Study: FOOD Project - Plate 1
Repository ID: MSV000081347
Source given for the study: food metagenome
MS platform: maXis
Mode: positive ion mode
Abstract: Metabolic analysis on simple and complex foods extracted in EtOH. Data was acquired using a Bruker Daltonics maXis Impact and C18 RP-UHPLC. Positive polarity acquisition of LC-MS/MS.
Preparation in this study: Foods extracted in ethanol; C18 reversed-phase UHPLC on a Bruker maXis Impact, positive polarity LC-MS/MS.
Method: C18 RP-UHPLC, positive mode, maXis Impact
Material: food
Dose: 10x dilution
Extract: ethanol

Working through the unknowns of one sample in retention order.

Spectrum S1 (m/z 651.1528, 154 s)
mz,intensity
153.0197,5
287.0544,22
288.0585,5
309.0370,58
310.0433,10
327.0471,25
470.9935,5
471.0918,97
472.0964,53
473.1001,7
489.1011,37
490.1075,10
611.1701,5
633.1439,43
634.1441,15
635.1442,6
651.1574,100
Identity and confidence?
Likely formula C27H32O17 ([M+Na]+, ion C27H32NaO17+).
Annotated peaks: 287.0544 C15H11O6+; 309.0370 C15H10NaO6+; 327.0471 C15H12NaO7+; 472.0964 C21H21NaO11+•; 489.1011 C21H22NaO12+; 633.1439 C27H30NaO16+; 651.1574 C27H32NaO17+ precursor

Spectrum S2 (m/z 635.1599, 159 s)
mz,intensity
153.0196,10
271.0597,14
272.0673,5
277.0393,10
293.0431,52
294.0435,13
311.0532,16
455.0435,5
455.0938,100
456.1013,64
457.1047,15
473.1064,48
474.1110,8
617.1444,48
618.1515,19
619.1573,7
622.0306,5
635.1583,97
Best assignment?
Neutral losses: C6H10O5 to 473.1064, C12H20O10 to 311.0532. Formula: undetermined. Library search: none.

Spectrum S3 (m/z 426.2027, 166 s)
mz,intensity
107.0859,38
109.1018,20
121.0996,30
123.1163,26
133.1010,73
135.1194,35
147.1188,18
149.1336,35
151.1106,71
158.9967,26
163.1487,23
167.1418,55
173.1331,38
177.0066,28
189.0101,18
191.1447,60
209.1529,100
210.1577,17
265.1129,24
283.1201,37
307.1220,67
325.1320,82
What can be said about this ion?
Low-mass fragments fit 173.1331 C13H17+, 163.1487 C12H19+, 133.1010 C10H13+, 109.1018 C8H13+, 107.0859 C8H11+. Formula: undetermined. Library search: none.

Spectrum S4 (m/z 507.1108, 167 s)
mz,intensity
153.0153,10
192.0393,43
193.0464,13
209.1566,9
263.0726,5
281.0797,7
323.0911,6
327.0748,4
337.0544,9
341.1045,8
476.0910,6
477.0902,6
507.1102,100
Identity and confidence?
Tentatively COc1cc(O)cc(OC)c1OC1OC(COC(=O)c2cc(O)c(O)c(O)c2)C(O)C(O)C1O or a related isomer (C21H24O13, [M+Na]+).
Annotated peaks: 153.0153 C5H6NaO4+; 192.0393 C8H9NaO4+•; 193.0464 C8H10NaO4+; 323.0911 C19H15O5+; 507.1102 C21H24NaO13+ precursor

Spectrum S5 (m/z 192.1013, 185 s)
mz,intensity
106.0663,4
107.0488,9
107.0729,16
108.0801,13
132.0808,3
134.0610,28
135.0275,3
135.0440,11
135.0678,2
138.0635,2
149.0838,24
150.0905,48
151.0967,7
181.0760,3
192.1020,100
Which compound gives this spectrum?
Ion formula probably C11H14NO2+. A better scan would help confirm this.
Annotated peaks: 107.0488 C7H7O+; 107.0729 C7H9N+•; 108.0801 C7H10N+; 132.0808 C9H10N+; 134.0610 C8H8NO+; 135.0440 C8H7O2+; 149.0838 C9H11NO+•; 150.0905 C9H12NO+; 192.1020 C11H14NO2+ precursor

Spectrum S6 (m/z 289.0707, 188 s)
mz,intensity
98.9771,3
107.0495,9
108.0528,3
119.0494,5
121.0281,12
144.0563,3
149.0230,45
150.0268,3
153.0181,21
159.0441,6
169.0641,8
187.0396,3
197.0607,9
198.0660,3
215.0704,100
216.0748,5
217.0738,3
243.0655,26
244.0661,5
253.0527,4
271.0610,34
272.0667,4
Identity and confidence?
Likely Dihydrokaempferol, O=C1c2c(O)cc(O)cc2OC(c2ccc(O)cc2)C1O (C15H12O6, [M+H]+).
Annotated peaks: 107.0495 C7H7O+; 119.0494 C8H7O+; 121.0281 C7H5O2+; 149.0230 C8H5O3+; 153.0181 C7H5O4+; 159.0441 C10H7O2+; 169.0641 C12H9O+; 197.0607 C13H9O2+; 215.0704 C13H11O3+; 243.0655 C14H11O4+; 271.0610 C15H11O5+
Candidates for C15H12O6 [M+H]+, with the chance of each: Dihydrokaempferol, O=C1c2c(O)cc(O)cc2OC(c2ccc(O)cc2)C1O, p=72%; other, p=28%

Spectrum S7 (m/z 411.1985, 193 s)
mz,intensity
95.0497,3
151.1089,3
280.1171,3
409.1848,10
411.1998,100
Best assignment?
Ion formula probably C19H32NaO8+.

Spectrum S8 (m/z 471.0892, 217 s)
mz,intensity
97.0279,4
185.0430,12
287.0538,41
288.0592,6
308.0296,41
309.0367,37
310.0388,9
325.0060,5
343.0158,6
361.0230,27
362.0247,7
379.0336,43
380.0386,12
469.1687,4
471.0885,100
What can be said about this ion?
Ion formula C21H20NaO11+; adduct and structure open.

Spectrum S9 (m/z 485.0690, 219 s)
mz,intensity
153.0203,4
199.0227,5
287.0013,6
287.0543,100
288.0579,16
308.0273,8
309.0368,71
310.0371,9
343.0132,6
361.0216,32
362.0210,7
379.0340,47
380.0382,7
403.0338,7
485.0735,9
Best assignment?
Tentatively Luteolin 7-glucuronide, O=C(O)C1OC(Oc2cc(O)c3c(=O)cc(-c4ccc(O)c(O)c4)oc3c2)C(O)C(O)C1O or a related isomer (C21H18O12, [M+Na]+). Class: Flavonoids.
Annotated peaks: 287.0013 C8H8NaO10+; 287.0543 C15H11O6+; 309.0368 C15H10NaO6+; 485.0735 C21H18NaO12+ precursor
Candidates for C21H18O12 [M+Na]+, with the chance of each: Scutellarein-7-glucuronide, O=C(O)C1OC(Oc2cc3oc(-c4ccc(O)cc4)cc(=O)c3c(O)c2O)C(O)C(O)C1O, p=26%; Luteolin 7-glucuronide, O=C(O)C1OC(Oc2cc(O)c3c(=O)cc(-c4ccc(O)c(O)c4)oc3c2)C(O)C(O)C1O, p=6%; Kaempferol 3-glucuronide, O=C(O)C1OC(Oc2c(-c3ccc(O)cc3)oc3cc(O)cc(O)c3c2=O)C(O)C(O)C1O, p=6%; other, p=62%

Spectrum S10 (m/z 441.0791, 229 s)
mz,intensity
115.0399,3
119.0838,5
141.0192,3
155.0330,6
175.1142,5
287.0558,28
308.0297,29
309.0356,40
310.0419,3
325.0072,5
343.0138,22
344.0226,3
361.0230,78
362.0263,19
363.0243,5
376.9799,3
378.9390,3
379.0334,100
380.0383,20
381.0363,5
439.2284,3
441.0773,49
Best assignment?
Likely formula C20H18O10 ([M+Na]+, ion C20H18NaO10+). Some main peaks are unassigned, so the spectrum may be mixed.

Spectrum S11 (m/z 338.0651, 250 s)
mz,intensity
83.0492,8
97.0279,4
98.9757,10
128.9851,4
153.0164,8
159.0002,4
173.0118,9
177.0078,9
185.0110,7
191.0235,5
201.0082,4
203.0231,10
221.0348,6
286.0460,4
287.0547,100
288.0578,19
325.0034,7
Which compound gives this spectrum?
Low-mass fragments fit 83.0492 C5H7O+. Formula: undetermined. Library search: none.

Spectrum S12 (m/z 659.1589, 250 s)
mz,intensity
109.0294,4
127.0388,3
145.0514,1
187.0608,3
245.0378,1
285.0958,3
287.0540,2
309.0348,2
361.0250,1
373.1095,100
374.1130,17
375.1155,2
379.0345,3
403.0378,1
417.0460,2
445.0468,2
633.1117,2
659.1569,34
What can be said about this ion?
Tentatively CC(=O)OC1C(O)C(CO)OC(Oc2c(-c3ccc(O)cc3)oc3cc(O)cc(O)c3c2=O)C1OC1OC(C)C(O)C(O)C1O or a related isomer (C29H32O16, [M+Na]+).
Annotated peaks: 373.1095 C14H22NaO10+; 659.1569 C29H32NaO16+ precursor

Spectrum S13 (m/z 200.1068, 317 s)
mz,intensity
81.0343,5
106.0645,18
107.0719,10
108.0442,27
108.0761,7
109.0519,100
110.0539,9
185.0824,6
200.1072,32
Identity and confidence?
Tentatively 3-(4-methylanilino)phenol, Cc1ccc(Nc2cccc(O)c2)cc1 or a related isomer (C13H13NO, [M+H]+).
Annotated peaks: 81.0343 C5H5O+; 106.0645 C7H8N+; 108.0442 C6H6NO+; 109.0519 C6H7NO+•; 200.1072 C13H14NO+ precursor

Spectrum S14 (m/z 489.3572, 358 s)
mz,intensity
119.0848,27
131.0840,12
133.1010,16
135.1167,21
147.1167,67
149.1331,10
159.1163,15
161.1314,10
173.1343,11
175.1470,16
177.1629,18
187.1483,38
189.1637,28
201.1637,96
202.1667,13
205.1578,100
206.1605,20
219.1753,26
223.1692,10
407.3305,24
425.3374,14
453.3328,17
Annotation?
Ion formula C30H49O5+; adduct and structure open. Class: Prenol lipids.
Annotated peaks: 119.0848 C9H11+; 133.1010 C10H13+; 135.1167 C10H15+; 147.1167 C11H15+; 149.1331 C11H17+; 159.1163 C12H15+; 177.1629 C13H21+; 187.1483 C14H19+; 189.1637 C14H21+; 201.1637 C15H21+; 219.1753 C15H23O+; 223.1692 C14H23O2+; 407.3305 C29H43O+

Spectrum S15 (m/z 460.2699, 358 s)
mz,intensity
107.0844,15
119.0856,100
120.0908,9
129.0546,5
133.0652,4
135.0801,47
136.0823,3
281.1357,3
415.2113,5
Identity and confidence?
Formula candidates: C26H38NO6+ (69% of fragment height). Under C26H38NO6+: fragments: 415.2113 C24H31O6+, 135.0801 C9H11O+, 133.0652 C9H9O+, 129.0546 C6H9O3+, 119.0856 C9H11+. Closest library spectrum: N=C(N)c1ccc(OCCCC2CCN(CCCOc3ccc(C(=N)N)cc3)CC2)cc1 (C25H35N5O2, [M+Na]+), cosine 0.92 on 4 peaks; too weak to name it.
